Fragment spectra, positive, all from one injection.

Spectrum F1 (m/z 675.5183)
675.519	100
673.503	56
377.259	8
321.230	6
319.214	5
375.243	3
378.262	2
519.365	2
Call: Ion formula probably C39H72NaO7+. Retention time: 6.8 min.

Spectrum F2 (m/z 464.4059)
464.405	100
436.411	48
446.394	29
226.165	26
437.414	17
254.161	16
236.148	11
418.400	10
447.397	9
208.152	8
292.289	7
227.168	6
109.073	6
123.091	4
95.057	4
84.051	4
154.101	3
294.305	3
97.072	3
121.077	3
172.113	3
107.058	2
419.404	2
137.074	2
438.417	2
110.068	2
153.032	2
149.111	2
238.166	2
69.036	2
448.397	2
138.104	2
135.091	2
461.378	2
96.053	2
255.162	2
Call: Precursor loses H2O to 446.394, CO to 436.411, CH2O2 to 418.400. No confident formula. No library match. Retention time: 7.2 min.

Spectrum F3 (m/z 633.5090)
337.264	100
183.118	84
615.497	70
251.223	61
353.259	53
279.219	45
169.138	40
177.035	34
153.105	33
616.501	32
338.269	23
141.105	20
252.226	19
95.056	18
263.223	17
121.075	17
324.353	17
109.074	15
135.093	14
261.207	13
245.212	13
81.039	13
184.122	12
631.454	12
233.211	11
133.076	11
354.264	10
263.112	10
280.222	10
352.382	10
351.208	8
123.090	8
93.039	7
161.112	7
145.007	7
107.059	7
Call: Precursor loses H2O to 615.497. Small ions: 133.076 C8H9N2+. No confident formula. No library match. Retention time: 6.9 min.

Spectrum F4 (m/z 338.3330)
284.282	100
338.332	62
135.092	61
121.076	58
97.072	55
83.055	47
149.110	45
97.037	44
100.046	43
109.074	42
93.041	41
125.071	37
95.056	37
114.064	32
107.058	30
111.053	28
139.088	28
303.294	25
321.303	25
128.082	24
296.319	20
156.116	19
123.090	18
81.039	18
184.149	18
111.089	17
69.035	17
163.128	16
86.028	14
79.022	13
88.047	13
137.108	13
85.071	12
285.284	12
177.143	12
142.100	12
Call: Small ions: 135.092 C8H11N2+, 128.082 C5H10N3O+, 125.071 C6H9N2O+, 121.076 C7H9N2+. No confident formula. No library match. Retention time: 6.8 min.

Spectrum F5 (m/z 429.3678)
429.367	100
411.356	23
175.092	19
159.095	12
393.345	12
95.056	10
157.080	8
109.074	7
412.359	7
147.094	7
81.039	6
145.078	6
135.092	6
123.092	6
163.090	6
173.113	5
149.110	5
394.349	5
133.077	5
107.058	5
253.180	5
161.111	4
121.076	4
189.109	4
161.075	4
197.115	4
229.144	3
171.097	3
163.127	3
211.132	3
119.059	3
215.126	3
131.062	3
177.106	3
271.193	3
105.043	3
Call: Precursor loses H2O to 411.356, 2 H2O to 393.345. Small ions: 123.092 C7H11N2+. No confident formula. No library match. Retention time: 7.0 min.

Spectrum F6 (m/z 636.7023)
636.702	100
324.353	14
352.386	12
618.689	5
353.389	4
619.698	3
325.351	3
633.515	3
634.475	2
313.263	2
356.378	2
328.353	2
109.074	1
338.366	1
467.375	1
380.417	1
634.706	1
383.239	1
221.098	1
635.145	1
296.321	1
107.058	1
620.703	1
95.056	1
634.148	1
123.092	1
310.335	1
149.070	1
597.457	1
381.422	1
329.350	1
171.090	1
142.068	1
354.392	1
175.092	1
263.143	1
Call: Precursor loses H2O to 618.689. Small ions: 123.092 C7H11N2+. No confident formula. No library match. Retention time: 7.2 min.

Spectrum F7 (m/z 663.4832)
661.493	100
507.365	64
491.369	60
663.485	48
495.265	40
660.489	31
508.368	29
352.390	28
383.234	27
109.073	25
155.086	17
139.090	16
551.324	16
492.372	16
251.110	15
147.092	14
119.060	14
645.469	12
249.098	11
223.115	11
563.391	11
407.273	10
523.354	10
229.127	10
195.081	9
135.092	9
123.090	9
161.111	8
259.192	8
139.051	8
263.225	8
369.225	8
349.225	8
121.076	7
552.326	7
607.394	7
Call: Small ions: 155.086 C12H11+, 147.092 C9H11N2+, 135.092 C8H11N2+, 119.060 C7H7N2+. No confident formula. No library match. Retention time: 7.3 min.

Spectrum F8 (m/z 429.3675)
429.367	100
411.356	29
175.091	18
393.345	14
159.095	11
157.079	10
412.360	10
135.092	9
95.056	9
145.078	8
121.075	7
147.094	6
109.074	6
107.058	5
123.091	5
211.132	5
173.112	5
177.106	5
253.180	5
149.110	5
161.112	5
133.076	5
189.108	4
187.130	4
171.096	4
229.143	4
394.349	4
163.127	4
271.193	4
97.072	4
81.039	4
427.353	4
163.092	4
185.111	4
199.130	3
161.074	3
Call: Precursor loses H2O to 411.356, 2 H2O to 393.345. Small ions: 133.076 C8H9N2+. No confident formula. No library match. Retention time: 6.9 min.

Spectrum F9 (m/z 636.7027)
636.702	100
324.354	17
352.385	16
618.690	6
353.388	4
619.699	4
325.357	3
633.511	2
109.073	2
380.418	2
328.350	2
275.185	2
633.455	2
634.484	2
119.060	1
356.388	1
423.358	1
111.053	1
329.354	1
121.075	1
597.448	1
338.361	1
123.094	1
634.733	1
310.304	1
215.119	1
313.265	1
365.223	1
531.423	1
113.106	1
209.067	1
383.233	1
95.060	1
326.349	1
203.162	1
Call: Precursor loses H2O to 618.690. Small ions: 119.060 C7H7N2+. No confident formula. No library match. Retention time: 7.2 min.

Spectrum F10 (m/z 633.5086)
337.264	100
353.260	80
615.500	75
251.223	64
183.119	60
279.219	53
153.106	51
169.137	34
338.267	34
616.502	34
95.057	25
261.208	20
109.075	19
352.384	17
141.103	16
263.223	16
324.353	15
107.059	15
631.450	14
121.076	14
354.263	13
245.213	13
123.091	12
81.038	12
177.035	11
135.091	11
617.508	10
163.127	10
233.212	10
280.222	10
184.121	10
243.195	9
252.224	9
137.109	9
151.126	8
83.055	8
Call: Small ions: 135.091 C8H11N2+, 123.091 C7H11N2+, 121.076 C7H9N2+. No confident formula. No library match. Retention time: 6.9 min.

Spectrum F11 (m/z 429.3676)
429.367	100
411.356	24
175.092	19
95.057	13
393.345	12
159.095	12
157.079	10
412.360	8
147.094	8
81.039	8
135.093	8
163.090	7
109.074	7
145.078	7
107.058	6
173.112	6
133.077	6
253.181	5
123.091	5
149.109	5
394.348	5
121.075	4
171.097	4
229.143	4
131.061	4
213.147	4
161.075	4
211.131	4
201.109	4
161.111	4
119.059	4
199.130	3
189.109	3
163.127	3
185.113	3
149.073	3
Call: Precursor loses H2O to 411.356, 2 H2O to 393.345. Small ions: 133.077 C8H9N2+, 123.091 C7H11N2+. No confident formula. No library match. Retention time: 6.9 min.

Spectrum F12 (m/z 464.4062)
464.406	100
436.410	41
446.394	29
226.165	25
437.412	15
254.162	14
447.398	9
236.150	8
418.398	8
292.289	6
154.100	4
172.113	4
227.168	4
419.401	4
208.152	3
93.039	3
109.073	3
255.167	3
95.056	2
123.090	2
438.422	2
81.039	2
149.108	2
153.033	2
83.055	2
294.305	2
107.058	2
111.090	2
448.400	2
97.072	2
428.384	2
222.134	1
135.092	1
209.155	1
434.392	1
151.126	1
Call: Precursor loses H2O to 446.394, CO to 436.410. No confident formula. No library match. Retention time: 7.2 min.

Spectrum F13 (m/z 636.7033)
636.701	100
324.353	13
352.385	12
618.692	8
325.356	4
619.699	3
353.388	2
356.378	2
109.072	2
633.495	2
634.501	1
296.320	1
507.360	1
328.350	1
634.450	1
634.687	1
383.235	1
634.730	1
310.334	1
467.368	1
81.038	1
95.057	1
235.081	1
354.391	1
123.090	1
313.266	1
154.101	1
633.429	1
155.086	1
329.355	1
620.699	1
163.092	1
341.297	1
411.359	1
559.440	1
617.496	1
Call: Precursor loses H2O to 618.692. Small ions: 155.086 C12H11+. No confident formula. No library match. Retention time: 7.3 min.

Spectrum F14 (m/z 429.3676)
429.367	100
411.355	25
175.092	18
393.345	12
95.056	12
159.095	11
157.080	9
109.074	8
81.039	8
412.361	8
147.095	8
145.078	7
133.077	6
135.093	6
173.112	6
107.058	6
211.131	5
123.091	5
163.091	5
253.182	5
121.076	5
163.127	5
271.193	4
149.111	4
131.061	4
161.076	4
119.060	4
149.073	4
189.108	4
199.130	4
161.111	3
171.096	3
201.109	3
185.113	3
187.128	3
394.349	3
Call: Precursor loses H2O to 411.355, 2 H2O to 393.345. Small ions: 131.061 C8H7N2+, 123.091 C7H11N2+, 121.076 C7H9N2+. No confident formula. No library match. Retention time: 6.9 min.

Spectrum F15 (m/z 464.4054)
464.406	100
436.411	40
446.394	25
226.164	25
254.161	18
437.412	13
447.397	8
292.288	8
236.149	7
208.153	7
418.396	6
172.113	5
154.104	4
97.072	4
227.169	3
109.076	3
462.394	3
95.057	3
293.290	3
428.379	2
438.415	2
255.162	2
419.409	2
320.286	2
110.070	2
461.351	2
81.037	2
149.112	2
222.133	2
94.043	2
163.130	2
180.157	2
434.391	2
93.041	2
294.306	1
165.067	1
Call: Precursor loses H2O to 446.394. Small ions: 109.076 C6H9N2+. No confident formula. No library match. Retention time: 7.1 min.

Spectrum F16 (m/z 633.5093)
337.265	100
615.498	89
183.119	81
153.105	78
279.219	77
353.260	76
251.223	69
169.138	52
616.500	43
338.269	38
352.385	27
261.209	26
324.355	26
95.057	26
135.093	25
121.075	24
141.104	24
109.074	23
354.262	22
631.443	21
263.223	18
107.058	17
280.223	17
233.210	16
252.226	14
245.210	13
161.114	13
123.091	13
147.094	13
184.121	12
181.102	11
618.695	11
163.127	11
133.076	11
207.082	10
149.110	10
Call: Precursor loses H2O to 615.498. Small ions: 133.076 C8H9N2+. No confident formula. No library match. Retention time: 6.9 min.

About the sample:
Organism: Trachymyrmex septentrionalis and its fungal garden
MS platform: impact HD
Extract: dichloromethane:methanol 2:1
Chamber: top
Latitude and longitude as deposited: 39.71 N, 74.56 W
Material: fungus garden
Title: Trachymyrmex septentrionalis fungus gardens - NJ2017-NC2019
